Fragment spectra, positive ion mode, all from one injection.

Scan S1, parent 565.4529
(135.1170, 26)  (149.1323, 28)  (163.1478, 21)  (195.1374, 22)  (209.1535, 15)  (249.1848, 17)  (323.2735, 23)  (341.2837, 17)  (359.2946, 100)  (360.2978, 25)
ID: Fragments with one fitting formula: 163.1478 C12H19+, 149.1323 C11H17+, 135.1170 C10H15+. It comes off at 8.9 min.

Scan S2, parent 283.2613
(93.0694, 61) [C7H9+]  (95.0853, 61) [C7H11+]  (97.0647, 50) [C6H9O+]  (97.1006, 40) [C7H13+]  (107.0854, 100) [C8H11+]  (109.0999, 54)  (111.0805, 40) [C7H11O+]  (121.1013, 74) [C9H13+]  (135.1166, 86) [C10H15+]  (149.1330, 53) [C11H17+]
ID: Likely formula C18H34O2 ([M+H]+, ion C18H35O2+). It comes off at 8.9 min.

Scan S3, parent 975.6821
(335.2535, 3)  (481.3254, 2)  (497.3250, 4)  (498.3308, 58)  (499.3380, 100) [C29H48NaO5+]  (500.3418, 29)  (501.3474, 5)
ID: Tentative composition C58H96NaO10+. It comes off at 9.2 min.

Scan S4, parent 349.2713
(95.0822, 2)  (97.0660, 2)  (109.0647, 4)  (110.0748, 1)  (123.0800, 12) [C8H11O+]  (135.0800, 4) [C9H11O+]  (179.1431, 100) [C12H19O+]  (180.1459, 16)  (193.1569, 3)  (349.2722, 7) [C22H37O3+ (precursor)]
ID: Tentatively 12,15-Epoxy-13,14-dimethyleicosa-10,12,14-trienoic acid, CCCCCc1oc(C=CCCCCCCCCC(=O)O)c(C)c1C or a related isomer (C22H36O3, [M+H]+). It comes off at 9.1 min.
Candidates for C22H36O3 [M+H]+, with the chance of each: 12,15-Epoxy-13,14-dimethyleicosa-10,12,14-trienoic acid, CCCCCc1oc(C=CCCCCCCCCC(=O)O)c(C)c1C (0.40) | 10-(4-octylfuran-3-yl)dec-8-enoic acid, CCCCCCCCc1cocc1CC=CCCCCCCC(=O)O (0.04) | not listed (0.56)

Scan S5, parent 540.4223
(102.0870, 7)  (123.1165, 14) [C9H15+]  (165.0935, 4)  (283.2624, 39) [C18H35O2+]  (284.2712, 6)  (340.3202, 100) [C21H42NO2+]  (341.3219, 24)  (342.3246, 3)  (366.3349, 8) [C23H44NO2+]  (540.4235, 15) [C31H58NO6+ (precursor)]
ID: Likely formula C31H57NO6 ([M+H]+, ion C31H58NO6+). It comes off at 8.6 min.
Candidates for C31H57NO6 [M+H]+, with the chance of each: CCCCCCCCCCCCCCCC(=O)OCCN1C(C)(C)CC(OC(=O)CCC(=O)O)CC1(C)C (in silico) (0.23) | not listed (0.77)

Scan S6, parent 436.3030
(136.0399, 97) [C7H6NO2+]  (152.0350, 45)  (154.0506, 29)  (255.2102, 74) [C19H27+]  (256.2151, 48)  (259.0635, 100)  (273.2210, 67) [C19H29O+]  (274.2233, 39)  (400.2816, 34) [C25H38NO3+]  (418.2950, 81) [C25H40NO4+]
ID: Likely formula C25H41NO5 ([M+H]+, ion C25H42NO5+). It comes off at 9.0 min.
Candidates for C25H41NO5 [M+H]+, with the chance of each: CCCCCCC(O)CCCCCCCCCCC(=O)Nc1ccc(O)c(C(=O)O)c1 (in silico) (0.21) | not listed (0.79)

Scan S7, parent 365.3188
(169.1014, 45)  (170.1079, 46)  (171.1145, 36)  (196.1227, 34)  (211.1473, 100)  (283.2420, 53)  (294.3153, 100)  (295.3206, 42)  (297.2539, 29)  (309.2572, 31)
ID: Tentative composition C27H41+. A better scan would help confirm this. It comes off at 8.3 min.

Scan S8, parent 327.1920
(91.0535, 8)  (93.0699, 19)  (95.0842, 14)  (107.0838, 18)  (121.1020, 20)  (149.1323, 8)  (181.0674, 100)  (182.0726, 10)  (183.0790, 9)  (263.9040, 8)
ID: Fragments with one fitting formula: 149.1323 C11H17+, 93.0699 C7H9+, 91.0535 C7H7+. It comes off at 8.5 min.

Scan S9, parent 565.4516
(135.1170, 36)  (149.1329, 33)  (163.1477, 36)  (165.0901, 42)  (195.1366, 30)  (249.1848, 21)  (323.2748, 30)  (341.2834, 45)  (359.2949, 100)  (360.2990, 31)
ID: Fragments with one fitting formula: 163.1477 C12H19+, 149.1329 C11H17+, 135.1170 C10H15+. It comes off at 8.4 min.

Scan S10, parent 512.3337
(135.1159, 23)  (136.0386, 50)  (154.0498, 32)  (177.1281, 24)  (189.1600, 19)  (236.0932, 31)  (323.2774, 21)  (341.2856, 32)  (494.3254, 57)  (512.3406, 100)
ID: Precursor loses H2O to 494.3254. Fragments with one fitting formula: 154.0498 C7H8NO3+, 135.1159 C10H15+. It comes off at 8.5 min.

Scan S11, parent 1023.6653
(155.0681, 5)  (323.2702, 9) [C19H35N2O2+]  (341.2854, 20)  (342.2923, 5)  (494.3243, 100) [C31H44NO4+]  (495.3286, 37)  (496.3380, 5)  (512.3382, 59)  (513.3358, 21)  (523.3392, 9)
ID: Tentative composition C62H91N2O10+. It comes off at 9.1 min.

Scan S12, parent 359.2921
(93.0690, 26) [C7H9+]  (95.0839, 26)  (107.0848, 47) [C8H11+]  (109.1020, 40) [C8H13+]  (121.1004, 51) [C9H13+]  (133.0993, 30)  (135.1168, 100) [C10H15+]  (147.1165, 36) [C11H15+]  (149.1322, 68) [C11H17+]  (163.1480, 41) [C12H19+]
ID: Tentatively Lithocholic acid, CC(CCC(=O)O)C1CCC2C3CCC4CC(O)CCC4(C)C3CCC12C or a related isomer (C24H40O3, [M+H-H2O]+). It comes off at 8.4 min.
Candidates for C24H40O3 [M+H-H2O]+, with the chance of each: Lithocholic acid, CC(CCC(=O)O)C1CCC2C3CCC4CC(O)CCC4(C)C3CCC12C (0.47) | CC(CCC(=O)O)C1CCC2C3CCC4CCCC(O)C4(C)C3CCC12C (0.04) | CC(CCC1CCC2C3CCC4CC(O)CCC4(C)C3CCC12C)C(=O)O (0.03) | not listed (0.46)

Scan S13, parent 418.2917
(109.1020, 17)  (135.1176, 23)  (136.0389, 100) [C7H6NO2+]  (152.0336, 31) [C7H6NO3+]  (154.0485, 38)  (161.1347, 22)  (177.0897, 18) [C11H13O2+]  (204.0663, 18)  (321.2093, 20) [C22H27NO+•]  (339.2218, 17)
ID: A weak lead: FA 18:1 amide of 5-aminosalicylic acid, C25H39NO4, [M+H]+. It comes off at 9.0 min.

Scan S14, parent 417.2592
(120.0101, 20)  (137.0596, 78) [C8H9O2+]  (161.1313, 17) [C12H17+]  (177.0898, 100) [C11H13O2+]  (178.0956, 18)  (191.1058, 28) [C12H15O2+]  (255.2099, 25) [C19H27+]  (275.1544, 18)  (357.2377, 25)  (417.2646, 59) [C25H37O5+ (precursor)]
ID: Tentative composition C25H37O5+. A better scan would help confirm this. It comes off at 8.3 min.

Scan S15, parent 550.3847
(86.0983, 6)  (104.1071, 23) [C5H14NO+]  (124.9979, 5)  (181.0988, 3)  (184.0736, 100) [C5H15NO4P+]  (185.0738, 9)  (257.1649, 10)  (258.1719, 3)  (299.1832, 3)  (422.2381, 3)
ID: A weak lead: LPC 20:1 or its isomer PC O-20:1, C28H56NO7P, [M+H]+. It comes off at 9.1 min.

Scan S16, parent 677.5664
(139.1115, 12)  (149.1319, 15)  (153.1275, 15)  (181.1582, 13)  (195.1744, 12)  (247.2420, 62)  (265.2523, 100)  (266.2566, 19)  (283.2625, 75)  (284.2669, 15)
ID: Tentative formulas, best first: C42H77O6+ (79% of fragment height). Top candidate: [M+H]+ of C42H76O6. Assuming C42H77O6+: fragments: 283.2625 C18H35O2+, 265.2523 C18H33O+, 247.2420 C18H31+, 195.1744 C13H23O+, 181.1582 C12H21O+, 153.1275 C10H17O+, 149.1319 C11H17+, 139.1115 C9H15O+. It comes off at 8.9 min.

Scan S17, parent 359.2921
(95.0855, 33) [C7H11+]  (107.0861, 59) [C8H11+]  (109.1005, 43) [C8H13+]  (121.1005, 75) [C9H13+]  (133.1004, 35) [C10H13+]  (135.1163, 100) [C10H15+]  (147.1162, 28) [C11H15+]  (149.1317, 78) [C11H17+]  (163.1478, 36) [C12H19+]  (359.2941, 28) [C24H39O2+ (precursor)]
ID: Tentatively Lithocholic acid, CC(CCC(=O)O)C1CCC2C3CCC4CC(O)CCC4(C)C3CCC12C or a related isomer (C24H40O3, [M+H-H2O]+). It comes off at 8.8 min.
Candidates for C24H40O3 [M+H-H2O]+, with the chance of each: Lithocholic acid, CC(CCC(=O)O)C1CCC2C3CCC4CC(O)CCC4(C)C3CCC12C (0.48) | CC(CCC(=O)O)C1CCC2C3CCC4CCCC(O)C4(C)C3CCC12C (0.04) | CC(CCC1CCC2C3CCC4CC(O)CCC4(C)C3CCC12C)C(=O)O (0.03) | not listed (0.45)

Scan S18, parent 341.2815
(109.1003, 49) [C8H13+]  (121.0995, 48)  (133.1022, 53)  (135.1158, 49) [C10H15+]  (147.1153, 53)  (159.1161, 81) [C12H15+]  (187.1468, 50) [C14H19+]  (213.1638, 79) [C16H21+]  (215.1779, 45) [C16H23+]  (323.2737, 100) [C24H35+]
ID: Likely formula C24H40O3 ([M+H-2H2O]+, ion C24H37O+). It comes off at 8.9 min.
Candidates, with the chance of each: CC(CCC=O)C1CCC2C3C(O)CC4CCCCC4(C)C3CC(O)C12C as [M+H-2H2O]+ (0.06) | CC(CCC=O)C1CCC2C3CCC4CC(=O)CCC4(C)C3CCC12C as [M+H-H2O]+ (0.05) | Lithocholic acid, CC(CCC(=O)O)C1CCC2C3CCC4CC(O)CCC4(C)C3CCC12C as [M+H-2H2O]+ (0.04) | CC(CCC=O)C1CCC2C3CC(O)C4CC(O)CCC4(C)C3CCC12C as [M+H-2H2O]+ (0.03) | not listed (0.82)

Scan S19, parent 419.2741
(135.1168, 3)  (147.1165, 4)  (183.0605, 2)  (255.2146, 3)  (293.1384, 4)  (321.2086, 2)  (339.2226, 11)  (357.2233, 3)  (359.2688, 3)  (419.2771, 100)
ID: Fragments with one fitting formula: 147.1165 C11H15+, 135.1168 C10H15+. It comes off at 9.0 min.

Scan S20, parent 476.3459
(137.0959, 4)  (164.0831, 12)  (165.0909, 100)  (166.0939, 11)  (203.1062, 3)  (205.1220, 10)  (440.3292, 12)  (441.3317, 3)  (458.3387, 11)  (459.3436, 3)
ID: Precursor loses H2O to 458.3387. Tentative formulas, best first: C27H46N3O4+ (87% of fragment height). Top candidate: [M+H]+ of C27H45N3O4. Assuming C27H46N3O4+: peaks explained: 458.3387 C27H44N3O3+, 205.1220 C13H17O2+, 165.0909 C10H13O2+. It comes off at 9.1 min.

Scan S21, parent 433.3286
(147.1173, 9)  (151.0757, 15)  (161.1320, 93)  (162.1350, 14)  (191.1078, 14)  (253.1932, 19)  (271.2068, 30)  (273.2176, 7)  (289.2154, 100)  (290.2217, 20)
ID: Tentative formulas, best first: C27H45O4+ (48% of fragment height). Assuming C27H45O4+: fragment formulas: 289.2154 C19H29O2+, 161.1320 C12H17+, 151.0757 C9H11O2+, 147.1173 C11H15+. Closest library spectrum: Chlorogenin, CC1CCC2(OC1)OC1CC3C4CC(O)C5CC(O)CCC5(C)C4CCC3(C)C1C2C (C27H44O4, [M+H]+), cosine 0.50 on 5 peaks; too weak to name it. It comes off at 8.7 min.

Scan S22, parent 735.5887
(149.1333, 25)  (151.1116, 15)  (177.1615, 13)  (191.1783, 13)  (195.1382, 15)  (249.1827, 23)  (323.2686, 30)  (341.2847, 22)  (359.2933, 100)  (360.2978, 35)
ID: Tentative composition C48H79O5+. Another ion of the same compound would help confirm this. It comes off at 8.4 min.

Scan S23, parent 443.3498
(135.1166, 8) [C10H15+]  (147.1162, 8) [C11H15+]  (149.0966, 26) [C10H13O+]  (151.0755, 100) [C9H11O2+]  (165.0904, 40) [C10H13O2+]  (177.0904, 9) [C11H13O2+]  (191.1062, 36) [C12H15O2+]  (203.1064, 23) [C13H15O2+]  (205.1203, 18)  (275.1500, 18)
ID: Likely formula C29H46O3 ([M+H]+, ion C29H47O3+). It comes off at 8.3 min.

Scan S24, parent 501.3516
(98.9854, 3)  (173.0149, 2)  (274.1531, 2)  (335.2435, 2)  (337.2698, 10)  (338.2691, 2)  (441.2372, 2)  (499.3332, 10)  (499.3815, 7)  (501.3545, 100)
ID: The ion is C29H50NaO5+. Another ion of the same compound would help confirm this. It comes off at 8.6 min.

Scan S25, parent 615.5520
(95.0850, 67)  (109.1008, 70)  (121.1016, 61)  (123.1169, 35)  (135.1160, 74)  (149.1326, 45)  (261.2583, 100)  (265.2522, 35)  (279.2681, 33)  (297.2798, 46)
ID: Tentative formulas, best first: C37H75O6+ (92% of fragment height). Top candidate: [M+H]+ of C37H74O6. Assuming C37H75O6+: main product ions: 297.2798 C19H37O2+, 279.2681 C19H35O+, 265.2522 C18H33O+, 261.2583 C19H33+, 149.1326 C11H17+, 135.1160 C10H15+, 123.1169 C9H15+, 121.1016 C9H13+, 109.1008 C8H13+, 95.0850 C7H11+. It comes off at 9.0 min.

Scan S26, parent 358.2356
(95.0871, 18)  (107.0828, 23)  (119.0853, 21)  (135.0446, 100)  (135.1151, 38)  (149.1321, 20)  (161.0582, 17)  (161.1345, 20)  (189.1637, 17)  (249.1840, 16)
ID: The ion is C22H32NO3+. It comes off at 9.1 min.

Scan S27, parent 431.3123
(145.1016, 28) [C11H13+]  (151.0741, 77) [C9H11O2+]  (161.1307, 28)  (173.1329, 39) [C13H17+]  (187.1496, 49)  (191.1075, 47)  (281.2271, 40) [C21H29+]  (299.2353, 100) [C21H31O+]  (395.2931, 44) [C27H39O2+]  (413.3040, 59) [C27H41O3+]
ID: [M+H]+ of C27H42O4; best candidate, uncertain: Hecogenin, CC1CCC2(OC1)OC1CC3C4CCC5CC(O)CCC5(C)C4CC(=O)C3(C)C1C2C. A better scan would help confirm this. It comes off at 8.8 min.
Candidates for C27H42O4 [M+H]+, with the chance of each: Hecogenin, CC1CCC2(OC1)OC1CC3C4CCC5CC(O)CCC5(C)C4CC(=O)C3(C)C1C2C (0.61) | CC1CCC2(OC1)OC1C(O)C3C4CCC5CCCCC5(C)C4CC(=O)C3(C)C1C2C (0.06) | CC1CCC2(OC1)OC1CC3C4CCC5CCCC(O)C5(C)C4CC(=O)C3(C)C1C2C (0.04) | CC1=C(CCC(C)CO)OC2CC3C4CCC5CC(O)CCC5(C)C4CC(=O)C3(C)C12 (0.03) | not listed (0.26)

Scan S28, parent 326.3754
(93.0720, 1)  (141.0000, 1)  (184.2046, 2)  (185.2133, 1)  (186.1816, 1)  (186.2212, 28) [C12H28N+]  (187.2234, 7)  (188.2238, 1)  (213.1566, 1)  (326.3777, 100) [C22H48N+ (precursor)]
ID: [M]+ of C22H48N; probably Didecyl-dimethylammonium, CCCCCCCCCC[N+](C)(C)CCCCCCCCCC or a near isomer. A better scan would help confirm this. It comes off at 8.6 min.
Candidates for C22H48N [M]+, with the chance of each: Didecyl-dimethylammonium, CCCCCCCCCC[N+](C)(C)CCCCCCCCCC (0.76) | not listed (0.24)

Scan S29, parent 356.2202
(103.0522, 9)  (107.0504, 5)  (107.0865, 5)  (131.0483, 31) [C9H7O+]  (135.0435, 100) [C8H7O2+]  (136.0486, 10)  (157.0660, 6)  (161.0561, 6)  (173.0586, 5) [C11H9O2+]  (215.1045, 4)
ID: The ion is C22H30NO3+. A better scan would help confirm this. It comes off at 8.7 min.

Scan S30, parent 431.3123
(139.0752, 41) [C8H11O2+]  (161.1318, 33) [C12H17+]  (251.1795, 57)  (253.1943, 30) [C19H25+]  (255.2117, 100)  (269.1905, 48) [C19H25O+]  (271.2053, 49) [C19H27O+]  (273.2221, 66) [C19H29O+]  (287.1989, 51) [C19H27O2+]  (289.2181, 28)
ID: Likely formula C27H42O4 ([M+H]+, ion C27H43O4+). It comes off at 8.4 min.

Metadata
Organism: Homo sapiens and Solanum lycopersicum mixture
MS platform: maXis
Extract: 70/30 methanol/water, SPE Oasis HLB
Material: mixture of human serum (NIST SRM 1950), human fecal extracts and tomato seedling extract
Serum percent: 0
Data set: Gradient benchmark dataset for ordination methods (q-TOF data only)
